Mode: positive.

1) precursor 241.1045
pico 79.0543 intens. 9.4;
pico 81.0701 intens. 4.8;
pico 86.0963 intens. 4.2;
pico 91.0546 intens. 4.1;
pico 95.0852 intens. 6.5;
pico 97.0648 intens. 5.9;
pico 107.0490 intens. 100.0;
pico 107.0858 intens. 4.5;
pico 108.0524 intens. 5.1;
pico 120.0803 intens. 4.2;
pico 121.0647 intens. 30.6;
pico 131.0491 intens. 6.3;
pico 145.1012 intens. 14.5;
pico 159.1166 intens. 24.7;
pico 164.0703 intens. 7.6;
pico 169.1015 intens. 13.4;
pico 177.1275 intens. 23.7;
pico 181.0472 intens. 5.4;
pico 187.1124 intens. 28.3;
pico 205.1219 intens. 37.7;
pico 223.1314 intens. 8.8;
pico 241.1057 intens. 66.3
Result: Ion formula probably C10H18NaO5+. This ion alone may not settle the call. Retention 3.0 min.

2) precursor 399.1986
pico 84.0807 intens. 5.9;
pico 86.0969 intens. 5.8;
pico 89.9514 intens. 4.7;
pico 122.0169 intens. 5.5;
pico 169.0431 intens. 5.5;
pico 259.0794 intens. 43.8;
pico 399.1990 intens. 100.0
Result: By mass alone: 86.0969 C5H12N+, 84.0807 C5H10N+. Retention 3.0 min.

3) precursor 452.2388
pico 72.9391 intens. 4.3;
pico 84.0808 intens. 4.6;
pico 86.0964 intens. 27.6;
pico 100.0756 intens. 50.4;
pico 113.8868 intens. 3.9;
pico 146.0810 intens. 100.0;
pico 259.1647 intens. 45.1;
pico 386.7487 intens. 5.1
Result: Ion C22H34N3O7+, likely [M+H]+ of C22H33N3O7; structure open. Confidence 0.89. Retention 3.0 min.

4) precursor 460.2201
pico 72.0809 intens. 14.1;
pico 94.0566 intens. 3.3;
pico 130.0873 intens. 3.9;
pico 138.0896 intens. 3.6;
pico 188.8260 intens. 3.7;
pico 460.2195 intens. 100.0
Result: Ion formula probably C25H31N3NaO4+. Confidence 0.72. Retention 3.0 min.
Chance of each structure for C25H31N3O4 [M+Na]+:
Cc1cc(OCC(C)C)ccc1C(O)=C1C(=O)C(=O)N(CCN(C)C)C1c1cccnc1 11%
not listed 89%

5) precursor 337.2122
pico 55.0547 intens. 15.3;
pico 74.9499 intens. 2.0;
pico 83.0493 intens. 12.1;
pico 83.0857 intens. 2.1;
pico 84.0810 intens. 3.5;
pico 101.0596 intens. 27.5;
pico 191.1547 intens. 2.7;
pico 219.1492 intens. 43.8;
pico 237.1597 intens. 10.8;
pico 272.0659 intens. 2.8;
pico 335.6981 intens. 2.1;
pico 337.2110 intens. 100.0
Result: Ion formula probably C18H29N2O4+. This scan alone may not settle the call. Confidence 0.72. Retention 3.0 min.

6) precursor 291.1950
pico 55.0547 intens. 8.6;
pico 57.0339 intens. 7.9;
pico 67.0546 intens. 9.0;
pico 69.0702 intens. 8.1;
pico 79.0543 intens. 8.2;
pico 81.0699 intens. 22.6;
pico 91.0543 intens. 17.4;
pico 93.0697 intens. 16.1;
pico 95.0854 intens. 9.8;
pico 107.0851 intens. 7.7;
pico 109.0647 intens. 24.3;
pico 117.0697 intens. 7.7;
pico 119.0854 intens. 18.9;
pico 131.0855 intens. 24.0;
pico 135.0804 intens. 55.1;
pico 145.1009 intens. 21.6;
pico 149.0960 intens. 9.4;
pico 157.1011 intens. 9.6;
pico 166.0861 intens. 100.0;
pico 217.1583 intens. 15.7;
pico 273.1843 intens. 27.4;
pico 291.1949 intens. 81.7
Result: The ion is C18H27O3+. Confidence 1.00. Retention 3.0 min.

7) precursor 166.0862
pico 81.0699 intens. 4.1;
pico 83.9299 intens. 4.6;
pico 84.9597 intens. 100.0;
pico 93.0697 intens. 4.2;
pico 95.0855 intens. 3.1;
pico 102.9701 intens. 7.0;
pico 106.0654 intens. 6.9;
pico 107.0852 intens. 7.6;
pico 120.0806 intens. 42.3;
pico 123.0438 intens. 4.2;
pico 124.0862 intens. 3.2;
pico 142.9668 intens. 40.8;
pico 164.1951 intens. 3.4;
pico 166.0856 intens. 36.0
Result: The ion is C9H12NO2+. Much of the strong signal is not assigned to this ion. Retention 3.0 min.

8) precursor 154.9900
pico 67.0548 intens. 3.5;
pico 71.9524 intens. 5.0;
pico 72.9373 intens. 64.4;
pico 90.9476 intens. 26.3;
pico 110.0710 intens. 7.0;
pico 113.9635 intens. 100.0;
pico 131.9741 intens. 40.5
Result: Likely inorganic or metal-containing ion. Confidence 0.80. Retention 3.1 min.

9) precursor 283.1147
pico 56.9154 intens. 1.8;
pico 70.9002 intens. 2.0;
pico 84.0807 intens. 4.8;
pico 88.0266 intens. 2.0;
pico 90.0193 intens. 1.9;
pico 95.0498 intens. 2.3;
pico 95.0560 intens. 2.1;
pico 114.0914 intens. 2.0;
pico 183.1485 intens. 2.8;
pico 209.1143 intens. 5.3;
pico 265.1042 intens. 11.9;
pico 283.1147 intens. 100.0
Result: Formula candidates: C10H23N2O3S2+ 0.28. Mass differences fit H2O to 265.1042, C2H2O3 to 209.1143. By mass alone: 114.0914 C6H12NO+, 95.0498 C6H7O+, 84.0807 C5H10N+. Commonly read as 84.0807 (lysine or pipecolate immonium), though other structures fit. Retention 3.1 min.

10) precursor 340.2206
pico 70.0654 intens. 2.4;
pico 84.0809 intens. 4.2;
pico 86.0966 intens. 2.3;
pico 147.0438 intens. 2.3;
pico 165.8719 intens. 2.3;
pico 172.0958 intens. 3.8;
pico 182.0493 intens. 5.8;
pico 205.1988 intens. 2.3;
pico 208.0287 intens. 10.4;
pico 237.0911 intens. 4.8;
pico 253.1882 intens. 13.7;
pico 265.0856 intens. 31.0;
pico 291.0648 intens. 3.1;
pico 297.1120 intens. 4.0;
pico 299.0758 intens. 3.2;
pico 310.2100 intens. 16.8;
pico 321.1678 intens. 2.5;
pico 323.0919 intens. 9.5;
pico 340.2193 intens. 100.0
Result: Mass differences fit CH2O to 310.2100. By mass alone: 86.0966 C5H12N+, 84.0809 C5H10N+, 70.0654 C4H8N+. Retention 3.1 min.

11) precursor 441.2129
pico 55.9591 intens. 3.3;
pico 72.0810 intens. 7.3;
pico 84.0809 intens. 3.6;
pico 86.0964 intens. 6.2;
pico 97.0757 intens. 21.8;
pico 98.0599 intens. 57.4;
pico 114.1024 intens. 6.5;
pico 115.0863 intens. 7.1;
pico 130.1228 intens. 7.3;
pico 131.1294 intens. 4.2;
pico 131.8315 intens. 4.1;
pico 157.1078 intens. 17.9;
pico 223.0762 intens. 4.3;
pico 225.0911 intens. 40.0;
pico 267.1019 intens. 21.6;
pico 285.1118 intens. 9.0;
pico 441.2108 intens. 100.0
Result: Ion C23H29N4O5+, likely [M+H]+ of C23H28N4O5; structure open. Confidence 0.75. Retention 3.1 min.
Chance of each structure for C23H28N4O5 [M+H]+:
N=C(N)NCCCCNC(=O)C1c2cc(CCC(=O)O)ccc2OC1c1ccc(O)cc1 (in silico) 13%
N=C(N)NCCCCNC(=O)C1C(c2ccc(O)cc2)C(C(=O)O)C1c1ccc(O)cc1 (in silico) 3%
not listed 84%

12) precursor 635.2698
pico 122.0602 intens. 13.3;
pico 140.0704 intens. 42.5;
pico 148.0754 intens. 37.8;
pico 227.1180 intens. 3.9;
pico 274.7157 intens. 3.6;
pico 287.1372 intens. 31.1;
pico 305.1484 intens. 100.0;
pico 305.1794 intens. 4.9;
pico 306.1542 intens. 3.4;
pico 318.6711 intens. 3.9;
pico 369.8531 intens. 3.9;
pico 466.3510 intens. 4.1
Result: Ion formula probably C31H41N2O12+. The selected precursor is its M+2 isotope peak. Confidence 0.67. Retention 3.1 min.

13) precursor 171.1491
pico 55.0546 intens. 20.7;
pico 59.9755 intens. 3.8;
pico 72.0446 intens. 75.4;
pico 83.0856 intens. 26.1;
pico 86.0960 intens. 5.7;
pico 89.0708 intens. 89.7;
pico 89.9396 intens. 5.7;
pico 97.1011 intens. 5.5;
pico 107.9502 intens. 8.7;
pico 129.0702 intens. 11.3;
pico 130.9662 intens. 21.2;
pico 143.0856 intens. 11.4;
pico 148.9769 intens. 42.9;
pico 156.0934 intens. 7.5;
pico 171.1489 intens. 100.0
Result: Ion C9H19N2O+, likely [M+H]+ of C9H18N2O; structure open. Confidence 0.87. Retention 3.1 min.
Chance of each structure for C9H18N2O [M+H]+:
3-Cyclohexyl-1,1-dimethylurea, CN(C)C(=O)NC1CCCCC1 34%
not listed 66%

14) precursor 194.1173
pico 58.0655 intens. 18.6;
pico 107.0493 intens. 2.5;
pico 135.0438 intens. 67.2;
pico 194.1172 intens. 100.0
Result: Tentatively (4-carboxyphenyl)methyl-trimethylazanium, C[N+](C)(C)Cc1ccc(C(=O)O)cc1 or a related isomer (C11H16NO2, [M]+). Confidence 0.52. Retention 3.1 min.
Chance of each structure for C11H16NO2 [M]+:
(4-carboxyphenyl)methyl-trimethylazanium, C[N+](C)(C)Cc1ccc(C(=O)O)cc1 50%
(3-carboxyphenyl)methyl-trimethylazanium, C[N+](C)(C)Cc1cccc(C(=O)O)c1 6%
not listed 44%

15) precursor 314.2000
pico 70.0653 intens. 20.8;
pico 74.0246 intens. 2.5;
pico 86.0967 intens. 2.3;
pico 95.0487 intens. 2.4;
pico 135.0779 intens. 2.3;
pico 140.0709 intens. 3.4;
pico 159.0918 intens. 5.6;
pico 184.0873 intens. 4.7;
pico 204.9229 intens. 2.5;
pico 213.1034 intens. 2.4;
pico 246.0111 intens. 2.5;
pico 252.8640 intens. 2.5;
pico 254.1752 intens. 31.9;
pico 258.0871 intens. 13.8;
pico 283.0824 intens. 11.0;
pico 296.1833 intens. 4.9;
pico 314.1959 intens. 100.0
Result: By mass alone: 86.0967 C5H12N+, 70.0653 C4H8N+. Commonly read as 70.0653 (proline immonium), though other structures fit. Retention 3.1 min.

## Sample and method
Sample origin: Mus musculus
Acquired on: Q Exactive
Extract: methanol-water (1:1)
Time: pre sleep deprivation
Latitude and longitude as deposited: 42.06 N, 87.67 W
Treatment: MV
Strain: C57BL/6N
Method: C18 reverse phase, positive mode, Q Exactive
Sleep: ad libitum
Material: stool
Project: ONR Primary - Stool
Accession: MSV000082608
